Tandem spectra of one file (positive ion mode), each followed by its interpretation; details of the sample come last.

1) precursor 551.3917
551.3924 (999, C30H56NaO7+ (precursor)), 533.3812 (11, C30H54NaO6+), 466.0142 (10), 341.3050 (67, C21H41O3+), 323.8858 (10), 267.1211 (41, C12H20NaO5+), 211.0945 (247, C9H16NaO4+), 209.2557 (12), 169.0468 (9), 142.9389 (112), 106.0269 (11), 97.1008 (12, C7H13+), 95.0857 (22, C7H11+), 85.1013 (18, C6H13+), 81.0700 (10), 71.0859 (24, C5H11+), 57.0704 (32, C4H9+), 57.0339 (10)
Identity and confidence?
Tentative composition C30H56NaO7+. tR 7.1 min.

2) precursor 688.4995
653.4650 (84, C37H65O9+), 483.3681 (339, C28H51O6+), 415.2320 (276, C21H35O8+), 397.2228 (413), 245.1386 (62, C12H21O5+), 227.1281 (999, C12H19O4+), 189.1125 (487, C9H17O4+), 153.0913 (81, C9H13O2+), 125.0962 (547, C8H13O+), 109.1016 (70, C8H13+), 107.0856 (99, C8H11+), 101.0600 (57, C5H9O2+), 97.1013 (338, C7H13+), 83.0858 (148, C6H11+), 71.0859 (77, C5H11+), 67.0547 (95, C5H7+), 57.0704 (74, C4H9+), 55.0549 (65, C4H7+)
What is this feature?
Tentative composition C37H70NO10+. tR 7.1 min.

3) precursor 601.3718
601.3749 (123, C33H54NaO8+ (precursor)), 425.3394 (87, C27H46NaO2+), 276.7232 (48), 199.0213 (999, C6H8NaO6+), 181.0115 (154, C6H6NaO5+), 177.0900 (44), 167.0319 (41, C6H8NaO4+), 113.0989 (46), 59.0496 (38)
Best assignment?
Likely formula C33H54O8 ([M+Na]+, ion C33H54NaO8+). Confidence 0.82. tR 7.0 min.
Candidates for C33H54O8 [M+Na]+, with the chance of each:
- CC(C)CC(=O)CC(C)C1CCC2C3CCC4CC(OC5OC(C(=O)O)C(O)C(O)C5O)CCC4(C)C3CCC12C, p=0.12
- none of these, p=0.88

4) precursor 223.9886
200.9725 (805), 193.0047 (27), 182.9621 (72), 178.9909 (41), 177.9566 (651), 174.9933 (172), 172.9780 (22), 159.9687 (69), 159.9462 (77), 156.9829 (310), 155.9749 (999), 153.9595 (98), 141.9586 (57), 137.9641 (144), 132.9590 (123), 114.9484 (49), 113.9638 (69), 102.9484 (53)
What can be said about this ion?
Likely inorganic or metal-containing ion. Confidence 0.80. tR 10.2 min.

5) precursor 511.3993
511.4007 (593, C30H55O6+ (precursor)), 227.1286 (165, C12H19O4+), 189.1123 (450, C9H17O4+), 142.9388 (999), 135.0805 (60, C9H11O+), 125.0963 (576, C8H13O+), 109.1015 (141, C8H13+), 107.0856 (128, C8H11+), 97.1013 (576, C7H13+), 95.0857 (224, C7H11+), 85.1014 (203, C6H13+), 83.0858 (239, C6H11+), 81.0701 (162, C6H9+), 71.0860 (257, C5H11+), 69.0704 (105, C5H9+), 67.0547 (130, C5H7+), 57.0705 (291, C4H9+), 55.0548 (149, C4H7+)
Best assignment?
Tentative composition C30H55O6+. Likely class: Glycerolipids. Confidence 0.81. tR 7.2 min.

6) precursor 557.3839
513.3939 (29), 483.3800 (29), 482.3765 (425, C32H50O3+•), 293.1035 (23), 291.0864 (90, C15H15O6+), 257.0810 (48, C15H13O4+), 247.0967 (333, C14H15O4+), 217.0862 (999, C13H13O3+), 216.0783 (237, C13H12O3+•), 175.0756 (126, C11H11O2+), 111.1170 (31), 97.1014 (43, C7H13+), 83.0857 (32), 71.0859 (28), 69.0703 (46, C5H9+), 57.0705 (44, C4H9+)
Annotation?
Likely formula C34H52O6 ([M+H]+, ion C34H53O6+). Confidence 0.81. tR 7.1 min.

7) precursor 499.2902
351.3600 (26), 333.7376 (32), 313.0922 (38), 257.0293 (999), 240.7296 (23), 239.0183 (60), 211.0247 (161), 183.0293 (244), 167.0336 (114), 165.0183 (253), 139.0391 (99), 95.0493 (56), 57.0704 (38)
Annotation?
Ranked ion formulas (unconfirmed): C26H43O9+ (score 0.86, explains 80%). Assuming C26H43O9+: assigned ions: 257.0293 C10H9O8+, 239.0183 C10H7O7+, 211.0247 C9H7O6+, 183.0293 C8H7O5+, 167.0336 C8H7O4+, 165.0183 C8H5O4+, 139.0391 C7H7O3+, 95.0493 C6H7O+. tR 6.9 min.

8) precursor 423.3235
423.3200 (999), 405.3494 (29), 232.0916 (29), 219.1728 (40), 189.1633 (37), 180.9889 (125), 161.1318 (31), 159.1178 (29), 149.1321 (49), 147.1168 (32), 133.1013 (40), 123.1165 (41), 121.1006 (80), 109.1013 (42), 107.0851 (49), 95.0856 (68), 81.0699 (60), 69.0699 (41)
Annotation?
Fragments with one fitting formula: 149.1321 C11H17+, 147.1168 C11H15+, 133.1013 C10H13+, 123.1165 C9H15+, 121.1006 C9H13+, 109.1013 C8H13+, 107.0851 C8H11+, 95.0856 C7H11+, 81.0699 C6H9+, 69.0699 C5H9+. tR 7.3 min.

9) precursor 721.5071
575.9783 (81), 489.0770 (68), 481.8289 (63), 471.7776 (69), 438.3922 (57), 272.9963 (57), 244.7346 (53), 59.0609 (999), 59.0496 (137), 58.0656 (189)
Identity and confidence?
Fragments with one fitting formula: 59.0609 C2H7N2+, 59.0496 C3H7O+, 58.0656 C3H8N+. tR 8.3 min.

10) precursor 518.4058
483.3676 (569, C28H51O6+), 313.2742 (713, C19H37O3+), 245.1384 (612, C12H21O5+), 227.1281 (999, C12H19O4+), 227.1056 (62), 189.1124 (493, C9H17O4+), 171.1019 (102, C9H15O3+), 125.0962 (494, C8H13O+), 109.1015 (61, C8H13+), 107.0855 (96, C8H11+), 97.1013 (366, C7H13+), 95.0857 (131, C7H11+), 85.1015 (75, C6H13+), 83.0857 (174, C6H11+), 81.0700 (94, C6H9+), 71.0859 (135, C5H11+), 67.0547 (70, C5H7+), 57.0704 (138, C4H9+)
Which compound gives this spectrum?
Tentative composition C28H56NO7+. tR 6.8 min.

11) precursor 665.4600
665.4622 (999, C36H66NaO9+ (precursor)), 505.3496 (131, C28H50NaO6+), 477.3564 (120), 455.3710 (94, C25H52NaO5+), 417.4392 (89), 409.2197 (273, C20H34NaO7+), 227.1285 (188, C12H19O4+), 211.0943 (240, C9H16NaO4+), 183.0995 (160, C8H16NaO3+), 125.0961 (209, C8H13O+), 97.1014 (160, C7H13+), 95.0855 (97, C7H11+), 83.0859 (81, C6H11+), 81.0704 (90, C6H9+), 69.0704 (87, C5H9+), 67.0548 (87, C5H7+), 57.0705 (94, C4H9+), 55.0549 (88, C4H7+)
Which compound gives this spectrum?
Tentative composition C36H66NaO9+. tR 7.2 min.

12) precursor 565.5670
565.5681 (80, C36H73N2O2+ (precursor)), 345.8217 (29), 327.3368 (179, C20H43N2O+), 310.3108 (969, C20H40NO+), 309.3269 (225, C20H41N2+), 299.3058 (208, C18H39N2O+), 282.2795 (999, C18H36NO+), 282.2488 (50), 281.2950 (302, C18H37N2+), 252.7499 (32), 79.0601 (24), 61.9697 (25), 59.0497 (94, C3H7O+), 57.0341 (23)
Identity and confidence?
Likely N-[2-(hexadecanoylamino)ethyl]octadecanamide, CCCCCCCCCCCCCCCCCC(=O)NCCNC(=O)CCCCCCCCCCCCCCC or a close isomer (C36H72N2O2, [M+H]+). Confidence 0.73. tR 7.7 min.
Candidates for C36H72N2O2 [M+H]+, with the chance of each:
- N-[2-(hexadecanoylamino)ethyl]octadecanamide, CCCCCCCCCCCCCCCCCC(=O)NCCNC(=O)CCCCCCCCCCCCCCC, p=0.73
- none of these, p=0.27

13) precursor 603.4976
603.4987 (999, C36H68NaO5+ (precursor)), 601.8314 (87), 497.5843 (80), 343.2427 (93), 321.2398 (743, C18H34NaO3+), 319.1882 (576, C17H28NaO4+), 260.8512 (75), 164.1419 (66), 88.9545 (65), 57.9182 (56)
What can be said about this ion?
Tentative composition C36H68NaO5+. A better scan would help confirm this. Confidence 0.79. tR 8.0 min.

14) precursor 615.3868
615.3782 (195), 494.5482 (20), 439.3560 (99, C28H48NaO2+), 335.2193 (29), 333.2052 (46, C20H29O4+), 199.0215 (999, C6H8NaO6+), 181.0108 (149, C6H6NaO5+), 163.0011 (72, C6H4NaO4+)
What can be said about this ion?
Tentative composition C34H56NaO8+. Confidence 0.69. tR 7.1 min.

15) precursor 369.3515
187.1235 (999), 149.1338 (282), 147.1165 (539, C11H15+), 135.1168 (297, C10H15+), 121.1011 (267, C9H13+), 109.1013 (236, C8H13+), 105.0696 (202, C8H9+), 95.0855 (338, C7H11+), 81.0700 (367, C6H9+)
What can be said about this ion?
Tentative composition C27H45+. Confidence 0.84. tR 8.0 min.

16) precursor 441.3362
441.3361 (999, C29H45O3+ (precursor)), 163.1482 (63, C12H19+), 149.1329 (49, C11H17+), 135.1168 (86, C10H15+), 133.1011 (38, C10H13+), 123.1170 (31, C9H15+), 121.1012 (53, C9H13+), 109.1011 (59, C8H13+), 107.0856 (77, C8H11+), 97.1011 (35, C7H13+), 95.0857 (113, C7H11+), 93.0697 (60, C7H9+), 85.1013 (55, C6H13+), 83.0858 (37, C6H11+), 81.0701 (138, C6H9+), 71.0859 (43, C5H11+), 69.0702 (44, C5H9+), 57.0703 (32, C4H9+)
What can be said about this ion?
Tentative composition C29H45O3+. A better scan would help confirm this. Confidence 0.86. tR 7.2 min.

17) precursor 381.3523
381.3529 (999, C28H45+ (precursor)), 173.1331 (177, C13H17+), 159.1170 (379, C12H15+), 147.1170 (150, C11H15+), 145.1016 (173, C11H13+), 143.0704 (201), 125.0599 (380), 109.1013 (237, C8H13+), 105.0701 (230, C8H9+), 97.1014 (151, C7H13+), 97.0649 (281), 95.0856 (344, C7H11+), 85.1013 (160, C6H13+), 83.0859 (151, C6H11+), 81.0702 (330, C6H9+), 71.0859 (206, C5H11+), 69.0703 (186, C5H9+), 57.0704 (254, C4H9+)
Which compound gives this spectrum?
Likely formula C28H48O2 ([M+H-2H2O]+, ion C28H45+). Confidence 0.80. tR 6.8 min.

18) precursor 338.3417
338.3420 (999, C22H44NO+ (precursor)), 321.3155 (368, C22H41O+), 303.3050 (289, C22H39+), 149.1326 (218, C11H17+), 135.1168 (276, C10H15+), 121.1012 (244, C9H13+), 114.0914 (199, C6H12NO+), 111.1169 (282, C8H15+), 109.1013 (244, C8H13+), 100.0757 (190, C5H10NO+), 97.1013 (535, C7H13+), 95.0856 (370, C7H11+), 85.1013 (177, C6H13+), 83.0857 (610, C6H11+), 81.0701 (330, C6H9+), 71.0859 (297, C5H11+), 69.0703 (510, C5H9+), 57.0704 (377, C4H9+)
Which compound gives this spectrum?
Likely formula C22H43NO ([M+H]+, ion C22H44NO+). Confidence 0.96. tR 7.3 min.

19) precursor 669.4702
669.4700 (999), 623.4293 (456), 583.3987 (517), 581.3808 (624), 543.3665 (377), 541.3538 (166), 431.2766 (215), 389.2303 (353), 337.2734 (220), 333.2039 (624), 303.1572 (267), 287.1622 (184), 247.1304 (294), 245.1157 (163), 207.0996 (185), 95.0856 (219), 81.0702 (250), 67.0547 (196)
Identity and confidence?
Ranked ion formulas (unconfirmed): C39H66NaO7+ (score 0.37, explains 96%). Precursor loses C2H6O to 623.4293. Fragments with one fitting formula: 95.0856 C7H11+, 81.0702 C6H9+, 67.0547 C5H7+. tR 7.4 min.

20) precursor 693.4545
693.4542 (999, C37H66NaO10+ (precursor)), 505.3506 (354, C28H50NaO6+), 483.3669 (51), 437.2161 (218, C21H34NaO8+), 249.1092 (44, C12H18NaO4+), 227.1285 (255, C12H19O4+), 211.0944 (558, C9H16NaO4+), 189.1124 (182, C9H17O4+), 125.0963 (306, C8H13O+), 109.1013 (49, C8H13+), 107.0857 (69, C8H11+), 97.1012 (216, C7H13+), 95.0854 (48, C7H11+), 85.1011 (61, C6H13+), 83.0857 (62, C6H11+), 71.0859 (75, C5H11+), 59.0496 (49, C3H7O+), 57.0704 (72, C4H9+)
Best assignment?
Tentative composition C37H66NaO10+. tR 7.1 min.

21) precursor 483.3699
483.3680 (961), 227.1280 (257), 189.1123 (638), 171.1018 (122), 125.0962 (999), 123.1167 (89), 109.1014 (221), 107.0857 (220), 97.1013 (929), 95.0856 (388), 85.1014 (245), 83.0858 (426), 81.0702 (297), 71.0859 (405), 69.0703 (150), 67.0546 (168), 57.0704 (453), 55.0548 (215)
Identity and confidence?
Ranked ion formulas (unconfirmed): C28H51O6+ (score 0.45, explains 100%). Fragments with one fitting formula: 171.1018 C9H15O3+, 125.0962 C8H13O+, 123.1167 C9H15+, 109.1014 C8H13+, 107.0857 C8H11+, 97.1013 C7H13+, 95.0856 C7H11+, 85.1014 C6H13+, 83.0858 C6H11+, 81.0702 C6H9+, 71.0859 C5H11+, 69.0703 C5H9+, 67.0546 C5H7+, 57.0704 C4H9+, 55.0548 C4H7+. tR 6.8 min.

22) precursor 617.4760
617.4762 (999, C36H66NaO6+ (precursor)), 523.6487 (95), 409.8885 (90), 390.8442 (90), 335.2205 (464, C18H32NaO4+), 333.1682 (253, C17H26NaO5+), 319.2252 (121, C18H32NaO3+), 52.8955 (55)
Best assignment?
Tentative composition C36H66NaO6+. A better scan would help confirm this. Confidence 0.69. tR 7.3 min.

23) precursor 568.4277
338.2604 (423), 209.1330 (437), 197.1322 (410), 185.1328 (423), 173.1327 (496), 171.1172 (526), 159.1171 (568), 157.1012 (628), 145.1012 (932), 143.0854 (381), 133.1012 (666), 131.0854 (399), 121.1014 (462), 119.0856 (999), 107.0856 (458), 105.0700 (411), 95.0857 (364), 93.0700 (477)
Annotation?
Ranked ion formulas (unconfirmed): C36H59NO2P+ (score 0.18, explains 100%). Fragments with one fitting formula: 173.1327 C13H17+, 171.1172 C13H15+, 159.1171 C12H15+, 157.1012 C12H13+, 145.1012 C11H13+, 143.0854 C11H11+, 133.1012 C10H13+, 131.0854 C10H11+, 121.1014 C9H13+, 119.0856 C9H11+, 107.0856 C8H11+, 105.0700 C8H9+, 95.0857 C7H11+, 93.0700 C7H9+. tR 7.2 min.

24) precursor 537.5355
299.3065 (238, C18H39N2O+), 282.2794 (999, C18H36NO+), 281.2959 (349, C18H37N2+), 258.8769 (74), 221.0084 (66), 180.9797 (57), 135.1456 (57), 125.1374 (61), 95.0854 (56, C7H11+), 81.0758 (59), 74.0019 (53)
Annotation?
Likely N-[2-(hexadecanoylamino)ethyl]hexadecanamide, CCCCCCCCCCCCCCCC(=O)NCCNC(=O)CCCCCCCCCCCCCCC or a close isomer (C34H68N2O2, [M+H]+). Confidence 0.71. tR 9.4 min.
Candidates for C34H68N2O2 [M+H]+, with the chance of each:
- N-[2-(hexadecanoylamino)ethyl]hexadecanamide, CCCCCCCCCCCCCCCC(=O)NCCNC(=O)CCCCCCCCCCCCCCC, p=0.71
- 2-hexyl-N-[2-(2-hexyldecanoylamino)ethyl]decanamide, CCCCCCCCC(CCCCCC)C(=O)NCCNC(=O)C(CCCCCC)CCCCCCCC, p=0.04
- none of these, p=0.25

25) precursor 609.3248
609.3243 (173, C30H50NaO11+ (precursor)), 507.2545 (646), 479.2613 (999, C24H40NaO8+), 466.2989 (76), 405.1913 (172), 349.1221 (76), 314.1153 (75), 275.0529 (250, C12H12NaO6+), 261.2595 (73), 213.9370 (83), 213.1667 (66), 151.1059 (90), 119.0857 (65, C9H11+), 60.9301 (69), 59.0496 (61, C3H7O+), 55.0542 (67, C4H7+)
Annotation?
Tentative composition C30H50NaO11+. Confidence 0.52. tR 6.8 min.

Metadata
Organism: Homo sapiens
Instrument: Q Exactive
Study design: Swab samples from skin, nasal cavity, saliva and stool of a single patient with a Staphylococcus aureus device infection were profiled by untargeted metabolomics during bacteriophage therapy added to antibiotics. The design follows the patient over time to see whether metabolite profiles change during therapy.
Sample metadata: treatment: bacteriophage therapy with antibiotics; clinical group: Staphylococcus aureus device infection; material: feces swab; extract: ethanol-water (9:1); method: C18 reverse phase, positive ESI, Q Exactive; time: day 2
Title: Bacteriophage
